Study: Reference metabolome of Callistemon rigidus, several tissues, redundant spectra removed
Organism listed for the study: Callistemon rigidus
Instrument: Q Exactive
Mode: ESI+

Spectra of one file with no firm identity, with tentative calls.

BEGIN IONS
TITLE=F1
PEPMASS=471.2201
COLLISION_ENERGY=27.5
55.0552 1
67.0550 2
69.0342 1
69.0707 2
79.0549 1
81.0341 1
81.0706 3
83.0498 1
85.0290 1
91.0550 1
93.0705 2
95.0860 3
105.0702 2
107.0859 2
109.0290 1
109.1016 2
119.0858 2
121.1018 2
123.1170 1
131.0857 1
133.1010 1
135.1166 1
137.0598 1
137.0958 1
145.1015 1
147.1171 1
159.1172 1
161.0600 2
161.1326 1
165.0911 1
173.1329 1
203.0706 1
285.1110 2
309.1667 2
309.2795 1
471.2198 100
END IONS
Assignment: Losses from the precursor: C6H10O5 to 309.1667. By mass alone: 173.1329 C13H17+, 161.1326 C12H17+, 159.1172 C12H15+, 147.1171 C11H15+, 145.1015 C11H13+, 135.1166 C10H15+, 133.1010 C10H13+, 131.0857 C10H11+, 123.1170 C9H15+, 121.1018 C9H13+, 119.0858 C9H11+, 109.1016 C8H13+, 109.0290 C6H5O2+, 107.0859 C8H11+, 105.0702 C8H9+, 95.0860 C7H11+, 93.0705 C7H9+, 85.0290 C4H5O2+, 83.0498 C5H7O+, 81.0341 C5H5O+, 79.0549 C6H7+.

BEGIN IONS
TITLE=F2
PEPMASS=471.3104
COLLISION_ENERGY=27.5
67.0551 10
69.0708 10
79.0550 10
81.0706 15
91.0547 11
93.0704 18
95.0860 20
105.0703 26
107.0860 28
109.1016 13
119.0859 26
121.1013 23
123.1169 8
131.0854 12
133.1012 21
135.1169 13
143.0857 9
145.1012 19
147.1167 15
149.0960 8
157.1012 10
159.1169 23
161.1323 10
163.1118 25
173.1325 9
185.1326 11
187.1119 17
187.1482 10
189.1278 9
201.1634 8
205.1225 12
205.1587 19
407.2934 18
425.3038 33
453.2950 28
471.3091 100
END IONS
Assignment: C29H43O5+; most likely C29H42O5 as [M+H]+. No structure assigned. (p = 0.75).
Annotated peaks: m/z 67.0551 C5H7+ | m/z 69.0708 C5H9+ | m/z 79.0550 C6H7+ | m/z 81.0706 C6H9+ | m/z 91.0547 C7H7+ | m/z 93.0704 C7H9+ | m/z 95.0860 C7H11+ | m/z 105.0703 C8H9+ | m/z 107.0860 C8H11+ | m/z 109.1016 C8H13+ | m/z 119.0859 C9H11+ | m/z 121.1013 C9H13+ | m/z 123.1169 C9H15+ | m/z 131.0854 C10H11+ | m/z 133.1012 C10H13+ | m/z 135.1169 C10H15+ | m/z 143.0857 C11H11+ | m/z 145.1012 C11H13+ | m/z 147.1167 C11H15+ | m/z 149.0960 C10H13O+ | m/z 157.1012 C12H13+ | m/z 159.1169 C12H15+ | m/z 161.1323 C12H17+ | m/z 163.1118 C11H15O+ | m/z 173.1325 C13H17+ | m/z 185.1326 C14H17+ | m/z 187.1119 C13H15O+ | m/z 187.1482 C14H19+ | m/z 189.1278 C13H17O+ | m/z 201.1634 C15H21+ | m/z 205.1225 C13H17O2+ | m/z 205.1587 C14H21O+ | m/z 471.3091 C29H43O5+ precursor

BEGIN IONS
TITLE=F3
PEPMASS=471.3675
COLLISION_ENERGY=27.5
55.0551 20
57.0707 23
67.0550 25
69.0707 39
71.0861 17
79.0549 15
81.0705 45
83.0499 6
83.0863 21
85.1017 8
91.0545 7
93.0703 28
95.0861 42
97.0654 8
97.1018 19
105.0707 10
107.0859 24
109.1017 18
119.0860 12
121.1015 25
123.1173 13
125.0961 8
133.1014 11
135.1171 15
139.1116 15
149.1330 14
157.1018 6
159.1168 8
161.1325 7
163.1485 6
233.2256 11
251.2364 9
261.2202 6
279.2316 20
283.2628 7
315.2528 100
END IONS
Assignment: C27H51O6+; most likely C27H50O6 as [M+H]+. No structure assigned. (p = 0.72).
Annotated peaks: m/z 55.0551 C4H7+ | m/z 57.0707 C4H9+ | m/z 67.0550 C5H7+ | m/z 69.0707 C5H9+ | m/z 71.0861 C5H11+ | m/z 79.0549 C6H7+ | m/z 81.0705 C6H9+ | m/z 83.0499 C5H7O+ | m/z 83.0863 C6H11+ | m/z 85.1017 C6H13+ | m/z 91.0545 C7H7+ | m/z 93.0703 C7H9+ | m/z 95.0861 C7H11+ | m/z 97.0654 C6H9O+ | m/z 97.1018 C7H13+ | m/z 105.0707 C8H9+ | m/z 107.0859 C8H11+ | m/z 109.1017 C8H13+ | m/z 119.0860 C9H11+ | m/z 121.1015 C9H13+ | m/z 123.1173 C9H15+ | m/z 125.0961 C8H13O+ | m/z 133.1014 C10H13+ | m/z 135.1171 C10H15+ | m/z 139.1116 C9H15O+ | m/z 149.1330 C11H17+ | m/z 157.1018 C12H13+ | m/z 159.1168 C12H15+ | m/z 161.1325 C12H17+ | m/z 163.1485 C12H19+ | m/z 251.2364 C17H31O+ | m/z 279.2316 C18H31O2+ | m/z 283.2628 C18H35O2+ | m/z 315.2528 C18H35O4+

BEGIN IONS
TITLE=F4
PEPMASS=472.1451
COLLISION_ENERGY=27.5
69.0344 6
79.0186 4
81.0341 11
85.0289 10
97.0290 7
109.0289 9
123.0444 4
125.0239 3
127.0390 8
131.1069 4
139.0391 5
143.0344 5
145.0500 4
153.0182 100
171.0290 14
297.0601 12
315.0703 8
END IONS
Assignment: C20H26NO12+; most likely C20H22O12 as [M+NH4]+. No structure assigned. (p = 0.97).
Possible structures for C20H22O12 [M+NH4]+ (probability): COc1cc(OC2OC(COC(=O)c3cc(O)c(O)c(O)c3)C(O)C(O)C2O)ccc1O, p=0.19 | other, p=0.81
Annotated peaks: m/z 69.0344 C4H5O+ | m/z 81.0341 C5H5O+ | m/z 85.0289 C4H5O2+ | m/z 97.0290 C5H5O2+ | m/z 109.0289 C6H5O2+ | m/z 123.0444 C7H7O2+ | m/z 127.0390 C6H7O3+ | m/z 139.0391 C7H7O3+ | m/z 143.0344 C6H7O4+ | m/z 153.0182 C7H5O4+ | m/z 171.0290 C7H7O5+ | m/z 297.0601 C13H13O8+ | m/z 315.0703 C13H15O9+

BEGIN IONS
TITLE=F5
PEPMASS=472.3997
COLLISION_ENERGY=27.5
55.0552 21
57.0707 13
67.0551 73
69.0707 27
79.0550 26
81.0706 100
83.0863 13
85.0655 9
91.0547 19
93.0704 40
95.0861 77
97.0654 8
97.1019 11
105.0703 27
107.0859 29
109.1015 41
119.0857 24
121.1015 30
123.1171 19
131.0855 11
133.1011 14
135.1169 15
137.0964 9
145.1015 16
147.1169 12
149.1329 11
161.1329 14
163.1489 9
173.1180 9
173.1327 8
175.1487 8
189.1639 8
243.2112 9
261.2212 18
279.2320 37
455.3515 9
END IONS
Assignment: C27H54NO5+; most likely C27H50O5 as [M+NH4]+. No structure assigned. (p = 0.70).
Annotated peaks: m/z 55.0552 C4H7+ | m/z 57.0707 C4H9+ | m/z 67.0551 C5H7+ | m/z 69.0707 C5H9+ | m/z 79.0550 C6H7+ | m/z 81.0706 C6H9+ | m/z 83.0863 C6H11+ | m/z 85.0655 C5H9O+ | m/z 91.0547 C7H7+ | m/z 93.0704 C7H9+ | m/z 95.0861 C7H11+ | m/z 97.0654 C6H9O+ | m/z 97.1019 C7H13+ | m/z 105.0703 C8H9+ | m/z 107.0859 C8H11+ | m/z 109.1015 C8H13+ | m/z 119.0857 C9H11+ | m/z 121.1015 C9H13+ | m/z 123.1171 C9H15+ | m/z 131.0855 C10H11+ | m/z 133.1011 C10H13+ | m/z 135.1169 C10H15+ | m/z 137.0964 C9H13O+ | m/z 145.1015 C11H13+ | m/z 147.1169 C11H15+ | m/z 149.1329 C11H17+ | m/z 161.1329 C12H17+ | m/z 163.1489 C12H19+ | m/z 173.1180 C9H17O3+ | m/z 173.1327 C13H17+ | m/z 175.1487 C13H19+ | m/z 189.1639 C14H21+ | m/z 243.2112 C18H27+

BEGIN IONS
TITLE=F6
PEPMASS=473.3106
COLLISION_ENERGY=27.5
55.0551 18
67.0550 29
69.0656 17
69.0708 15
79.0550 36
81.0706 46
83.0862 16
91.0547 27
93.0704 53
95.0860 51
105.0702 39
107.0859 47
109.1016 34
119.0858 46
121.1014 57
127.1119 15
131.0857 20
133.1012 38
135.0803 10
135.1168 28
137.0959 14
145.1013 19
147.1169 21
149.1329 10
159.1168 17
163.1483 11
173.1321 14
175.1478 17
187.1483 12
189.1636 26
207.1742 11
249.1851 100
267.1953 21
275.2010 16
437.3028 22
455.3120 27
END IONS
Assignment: Tentative formulas, best first: C25H45O8+, score 0.78. If right, neutral C25H44O8, [M+H]+. Under C25H45O8+: fragments: 267.1953 C16H27O3+, 249.1851 C16H25O2+, 207.1742 C14H23O+, 189.1636 C14H21+, 187.1483 C14H19+, 175.1478 C13H19+, 173.1321 C13H17+, 163.1483 C12H19+, 159.1168 C12H15+, 149.1329 C11H17+, 147.1169 C11H15+, 145.1013 C11H13+, 137.0959 C9H13O+, 135.1168 C10H15+, 135.0803 C9H11O+, 133.1012 C10H13+, 131.0857 C10H11+, 127.1119 C8H15O+, 121.1014 C9H13+, 119.0858 C9H11+, 109.1016 C8H13+, 107.0859 C8H11+, 105.0702 C8H9+, 95.0860 C7H11+, 93.0704 C7H9+, 91.0547 C7H7+, 83.0862 C6H11+, 81.0706 C6H9+, 79.0550 C6H7+, 69.0708 C5H9+, 67.0550 C5H7+, 55.0551 C4H7+.

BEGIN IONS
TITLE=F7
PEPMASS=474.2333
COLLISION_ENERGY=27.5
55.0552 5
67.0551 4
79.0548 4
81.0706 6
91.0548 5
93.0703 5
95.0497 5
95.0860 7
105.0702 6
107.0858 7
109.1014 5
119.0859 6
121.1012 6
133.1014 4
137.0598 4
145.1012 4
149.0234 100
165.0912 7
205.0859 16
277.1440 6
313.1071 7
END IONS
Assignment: C22H36NO10+; most likely C22H32O10 as [M+NH4]+. No structure assigned. (p = 0.75).
Annotated peaks: m/z 55.0552 C4H7+ | m/z 67.0551 C5H7+ | m/z 79.0548 C6H7+ | m/z 81.0706 C6H9+ | m/z 91.0548 C7H7+ | m/z 93.0703 C7H9+ | m/z 95.0497 C6H7O+ | m/z 95.0860 C7H11+ | m/z 105.0702 C8H9+ | m/z 107.0858 C8H11+ | m/z 109.1014 C8H13+ | m/z 119.0859 C9H11+ | m/z 121.1012 C9H13+ | m/z 145.1012 C11H13+ | m/z 149.0234 C8H5O3+ | m/z 165.0912 C10H13O2+ | m/z 205.0859 C12H13O3+ | m/z 277.1440 C16H21O4+

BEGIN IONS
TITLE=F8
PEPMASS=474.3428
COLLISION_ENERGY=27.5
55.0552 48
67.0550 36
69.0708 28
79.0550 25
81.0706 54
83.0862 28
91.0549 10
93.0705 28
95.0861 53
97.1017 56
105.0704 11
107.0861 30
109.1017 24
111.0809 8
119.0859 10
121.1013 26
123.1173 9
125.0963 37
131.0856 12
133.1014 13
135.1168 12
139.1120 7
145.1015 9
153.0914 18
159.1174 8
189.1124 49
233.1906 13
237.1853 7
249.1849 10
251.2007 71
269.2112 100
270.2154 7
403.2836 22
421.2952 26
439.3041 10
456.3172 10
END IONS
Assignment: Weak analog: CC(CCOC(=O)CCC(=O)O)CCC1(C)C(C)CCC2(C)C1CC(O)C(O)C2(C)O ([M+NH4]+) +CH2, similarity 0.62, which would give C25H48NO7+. Tentative formulas, best first: C25H48NO7+, score 0.61. Under C25H48NO7+: fragments: 421.2952 C25H41O5+, 403.2836 C25H39O4+, 269.2112 C16H29O3+, 251.2007 C16H27O2+, 249.1849 C16H25O2+, 237.1853 C15H25O2+, 233.1906 C16H25O+, 189.1124 C9H17O4+, 159.1174 C12H15+, 153.0914 C9H13O2+, 145.1015 C11H13+, 139.1120 C9H15O+, 135.1168 C10H15+, 133.1014 C10H13+, 131.0856 C10H11+, 125.0963 C8H13O+, 123.1173 C9H15+, 121.1013 C9H13+, 119.0859 C9H11+, 111.0809 C7H11O+, 109.1017 C8H13+, 107.0861 C8H11+, 105.0704 C8H9+, 97.1017 C7H13+, 95.0861 C7H11+, 93.0705 C7H9+, 91.0549 C7H7+, 83.0862 C6H11+, 81.0706 C6H9+, 79.0550 C6H7+, 69.0708 C5H9+, 67.0550 C5H7+, 55.0552 C4H7+.

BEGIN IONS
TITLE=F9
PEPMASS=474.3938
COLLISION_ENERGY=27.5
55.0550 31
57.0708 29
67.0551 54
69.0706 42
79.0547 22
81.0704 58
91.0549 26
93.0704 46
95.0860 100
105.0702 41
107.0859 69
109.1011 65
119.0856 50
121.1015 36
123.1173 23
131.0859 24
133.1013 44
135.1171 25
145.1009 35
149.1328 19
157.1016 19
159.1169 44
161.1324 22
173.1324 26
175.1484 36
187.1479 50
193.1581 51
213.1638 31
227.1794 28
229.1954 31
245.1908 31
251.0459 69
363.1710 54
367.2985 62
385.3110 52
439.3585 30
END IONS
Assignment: C30H52NO3+; most likely C30H48O3 as [M+NH4]+. No structure assigned. Likely class: Prenol lipids. (p = 0.86).
Annotated peaks: m/z 55.0550 C4H7+ | m/z 57.0708 C4H9+ | m/z 67.0551 C5H7+ | m/z 69.0706 C5H9+ | m/z 79.0547 C6H7+ | m/z 81.0704 C6H9+ | m/z 91.0549 C7H7+ | m/z 93.0704 C7H9+ | m/z 95.0860 C7H11+ | m/z 105.0702 C8H9+ | m/z 107.0859 C8H11+ | m/z 109.1011 C8H13+ | m/z 119.0856 C9H11+ | m/z 121.1015 C9H13+ | m/z 123.1173 C9H15+ | m/z 131.0859 C10H11+ | m/z 133.1013 C10H13+ | m/z 135.1171 C10H15+ | m/z 145.1009 C11H13+ | m/z 149.1328 C11H17+ | m/z 157.1016 C12H13+ | m/z 159.1169 C12H15+ | m/z 161.1324 C12H17+ | m/z 173.1324 C13H17+ | m/z 175.1484 C13H19+ | m/z 187.1479 C14H19+ | m/z 193.1581 C13H21O+ | m/z 213.1638 C16H21+ | m/z 227.1794 C17H23+ | m/z 229.1954 C17H25+ | m/z 245.1908 C17H25O+ | m/z 385.3110 C26H41O2+ | m/z 439.3585 C30H47O2+

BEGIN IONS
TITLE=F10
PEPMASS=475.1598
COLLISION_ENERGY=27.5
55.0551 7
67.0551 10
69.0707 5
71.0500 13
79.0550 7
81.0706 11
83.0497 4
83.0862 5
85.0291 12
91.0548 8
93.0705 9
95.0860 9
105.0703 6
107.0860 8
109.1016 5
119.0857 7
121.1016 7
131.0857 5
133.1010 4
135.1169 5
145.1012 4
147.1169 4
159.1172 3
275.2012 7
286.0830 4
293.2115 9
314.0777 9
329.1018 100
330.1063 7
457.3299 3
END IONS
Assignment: [M+H]+ of C24H26O10; a weak lead is COc1ccc(-c2oc3cc(OC)cc(OC)c3c(=O)c2OC2OC(C)C(O)C(O)C2O)cc1 or something close to it. (p = 0.51).
Annotated peaks: m/z 55.0551 C4H7+ | m/z 67.0551 C5H7+ | m/z 69.0707 C5H9+ | m/z 71.0500 C4H7O+ | m/z 79.0550 C6H7+ | m/z 81.0706 C6H9+ | m/z 83.0862 C6H11+ | m/z 85.0291 C4H5O2+ | m/z 91.0548 C7H7+ | m/z 93.0705 C7H9+ | m/z 95.0860 C7H11+ | m/z 105.0703 C8H9+ | m/z 107.0860 C8H11+ | m/z 109.1016 C8H13+ | m/z 119.0857 C9H11+ | m/z 121.1016 C9H13+ | m/z 131.0857 C10H11+ | m/z 133.1010 C10H13+ | m/z 135.1169 C10H15+ | m/z 145.1012 C11H13+ | m/z 329.1018 C18H17O6+

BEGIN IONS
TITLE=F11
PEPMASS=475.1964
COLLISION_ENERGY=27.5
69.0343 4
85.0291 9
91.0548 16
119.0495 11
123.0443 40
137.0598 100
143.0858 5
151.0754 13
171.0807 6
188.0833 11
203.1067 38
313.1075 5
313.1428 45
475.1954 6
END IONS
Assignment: Ion formula probably C25H31O9+. (p = 0.82).
Annotated peaks: m/z 85.0291 C4H5O2+ | m/z 91.0548 C7H7+ | m/z 119.0495 C8H7O+ | m/z 123.0443 C7H7O2+ | m/z 137.0598 C8H9O2+ | m/z 143.0858 C11H11+ | m/z 151.0754 C9H11O2+ | m/z 171.0807 C12H11O+ | m/z 188.0833 C12H12O2+• | m/z 203.1067 C13H15O2+ | m/z 313.1075 C18H17O5+ | m/z 313.1428 C19H21O4+ | m/z 475.1954 C25H31O9+ precursor

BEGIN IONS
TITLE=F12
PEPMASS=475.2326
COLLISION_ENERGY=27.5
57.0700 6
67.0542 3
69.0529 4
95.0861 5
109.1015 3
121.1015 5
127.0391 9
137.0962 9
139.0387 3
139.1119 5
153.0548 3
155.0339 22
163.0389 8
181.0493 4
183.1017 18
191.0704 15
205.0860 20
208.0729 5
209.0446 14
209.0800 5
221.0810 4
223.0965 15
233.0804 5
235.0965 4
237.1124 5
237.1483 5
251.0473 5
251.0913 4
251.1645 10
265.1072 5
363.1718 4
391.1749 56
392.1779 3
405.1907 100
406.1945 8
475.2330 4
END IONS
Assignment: Ion formula probably C26H35O8+. (p = 0.81).
Annotated peaks: m/z 57.0700 C4H9+ | m/z 95.0861 C7H11+ | m/z 121.1015 C9H13+ | m/z 127.0391 C6H7O3+ | m/z 137.0962 C9H13O+ | m/z 139.1119 C9H15O+ | m/z 155.0339 C7H7O4+ | m/z 163.0389 C9H7O3+ | m/z 183.1017 C10H15O3+ | m/z 191.0704 C11H11O3+ | m/z 205.0860 C12H13O3+ | m/z 209.0446 C10H9O5+ | m/z 221.0810 C12H13O4+ | m/z 223.0965 C12H15O4+ | m/z 233.0804 C13H13O4+ | m/z 235.0965 C13H15O4+ | m/z 237.1124 C13H17O4+ | m/z 237.1483 C14H21O3+ | m/z 251.0913 C13H15O5+ | m/z 251.1645 C15H23O3+ | m/z 265.1072 C14H17O5+ | m/z 391.1749 C21H27O7+ | m/z 405.1907 C22H29O7+ | m/z 475.2330 C26H35O8+ precursor

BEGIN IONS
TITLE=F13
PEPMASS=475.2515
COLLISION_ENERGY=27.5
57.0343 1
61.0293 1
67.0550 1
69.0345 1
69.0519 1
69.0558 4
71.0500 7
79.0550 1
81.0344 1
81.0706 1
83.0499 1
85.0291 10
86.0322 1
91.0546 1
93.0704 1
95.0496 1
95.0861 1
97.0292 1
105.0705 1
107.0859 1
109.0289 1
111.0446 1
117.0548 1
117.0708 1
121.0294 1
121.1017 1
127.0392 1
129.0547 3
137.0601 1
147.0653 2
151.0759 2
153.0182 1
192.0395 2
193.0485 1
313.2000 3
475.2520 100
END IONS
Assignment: Losses from the precursor: C6H10O5 to 313.2000. By mass alone: 151.0759 C9H11O2+, 147.0653 C6H11O4+, 137.0601 C8H9O2+, 129.0547 C6H9O3+, 127.0392 C6H7O3+, 121.1017 C9H13+, 117.0548 C5H9O3+, 111.0446 C6H7O2+, 109.0289 C6H5O2+, 107.0859 C8H11+, 105.0705 C8H9+, 95.0861 C7H11+, 95.0496 C6H7O+, 93.0704 C7H9+, 91.0546 C7H7+, 85.0291 C4H5O2+.

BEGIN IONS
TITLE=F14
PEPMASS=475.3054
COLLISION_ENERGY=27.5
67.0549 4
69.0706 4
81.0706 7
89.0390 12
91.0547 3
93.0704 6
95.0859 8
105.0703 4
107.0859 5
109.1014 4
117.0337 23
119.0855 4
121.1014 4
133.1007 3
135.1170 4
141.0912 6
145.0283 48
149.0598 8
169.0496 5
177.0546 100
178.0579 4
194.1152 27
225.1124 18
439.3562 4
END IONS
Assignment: C28H43O6+; most likely C28H42O6 as [M+H]+. No structure assigned. (p = 0.83).
Possible structures for C28H42O6 [M+H]+ (probability): CCCCCCC(CC=CCCCCCCCC(=O)O)OC(=O)C=Cc1ccc(O)c(OC)c1, p=0.08 | COc1cc(C=CC(=O)OCCCCCCCCC=CCCCCCCCC(=O)O)ccc1O, p=0.07 | COC(=O)C=CCCCCCCCCCCCCCCOC(=O)C=Cc1ccc(O)c(OC)c1, p=0.04 | other, p=0.81
Annotated peaks: m/z 69.0706 C5H9+ | m/z 81.0706 C6H9+ | m/z 89.0390 C7H5+ | m/z 93.0704 C7H9+ | m/z 95.0859 C7H11+ | m/z 107.0859 C8H11+ | m/z 109.1014 C8H13+ | m/z 117.0337 C8H5O+ | m/z 121.1014 C9H13+ | m/z 141.0912 C8H13O2+ | m/z 145.0283 C9H5O2+ | m/z 149.0598 C9H9O2+ | m/z 169.0496 C8H9O4+ | m/z 177.0546 C10H9O3+ | m/z 225.1124 C12H17O4+

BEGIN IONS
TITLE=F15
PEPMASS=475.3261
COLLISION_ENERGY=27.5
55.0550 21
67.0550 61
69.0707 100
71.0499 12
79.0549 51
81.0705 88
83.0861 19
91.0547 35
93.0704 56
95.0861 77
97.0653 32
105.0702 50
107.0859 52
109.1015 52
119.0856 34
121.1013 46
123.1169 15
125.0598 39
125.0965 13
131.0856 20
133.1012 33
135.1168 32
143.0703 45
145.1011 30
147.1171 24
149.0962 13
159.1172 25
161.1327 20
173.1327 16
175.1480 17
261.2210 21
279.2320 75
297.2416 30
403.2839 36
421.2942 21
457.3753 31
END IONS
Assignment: Losses from the precursor: 3 H2O to 421.2942. By mass alone: 173.1327 C13H17+, 161.1327 C12H17+, 159.1172 C12H15+, 149.0962 C10H13O+, 147.1171 C11H15+, 145.1011 C11H13+, 143.0703 C7H11O3+, 135.1168 C10H15+, 133.1012 C10H13+, 131.0856 C10H11+, 125.0965 C8H13O+, 125.0598 C7H9O2+, 123.1169 C9H15+, 121.1013 C9H13+, 119.0856 C9H11+, 109.1015 C8H13+, 107.0859 C8H11+, 105.0702 C8H9+, 97.0653 C6H9O+, 95.0861 C7H11+, 93.0704 C7H9+, 91.0547 C7H7+, 83.0861 C6H11+, 81.0705 C6H9+, 79.0549 C6H7+. Often a marker: 91.0547 (benzyl or tropylium); isomers are possible.

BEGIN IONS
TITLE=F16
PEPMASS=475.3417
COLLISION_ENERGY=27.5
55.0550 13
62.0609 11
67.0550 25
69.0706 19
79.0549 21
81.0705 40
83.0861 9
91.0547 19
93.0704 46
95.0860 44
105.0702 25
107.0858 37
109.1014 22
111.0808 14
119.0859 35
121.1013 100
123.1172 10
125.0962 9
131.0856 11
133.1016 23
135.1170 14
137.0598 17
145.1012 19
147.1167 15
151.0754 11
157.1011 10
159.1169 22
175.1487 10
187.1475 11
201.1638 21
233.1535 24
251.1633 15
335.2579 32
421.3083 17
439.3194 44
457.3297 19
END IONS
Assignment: Ion formula probably C29H47O5+. (p = 0.76).
Annotated peaks: m/z 55.0550 C4H7+ | m/z 67.0550 C5H7+ | m/z 69.0706 C5H9+ | m/z 79.0549 C6H7+ | m/z 81.0705 C6H9+ | m/z 83.0861 C6H11+ | m/z 91.0547 C7H7+ | m/z 93.0704 C7H9+ | m/z 95.0860 C7H11+ | m/z 105.0702 C8H9+ | m/z 107.0858 C8H11+ | m/z 109.1014 C8H13+ | m/z 111.0808 C7H11O+ | m/z 119.0859 C9H11+ | m/z 121.1013 C9H13+ | m/z 123.1172 C9H15+ | m/z 125.0962 C8H13O+ | m/z 131.0856 C10H11+ | m/z 133.1016 C10H13+ | m/z 135.1170 C10H15+ | m/z 137.0598 C8H9O2+ | m/z 145.1012 C11H13+ | m/z 147.1167 C11H15+ | m/z 151.0754 C9H11O2+ | m/z 157.1011 C12H13+ | m/z 159.1169 C12H15+ | m/z 175.1487 C13H19+ | m/z 187.1475 C14H19+ | m/z 201.1638 C15H21+ | m/z 233.1535 C15H21O2+ | m/z 335.2579 C21H35O3+
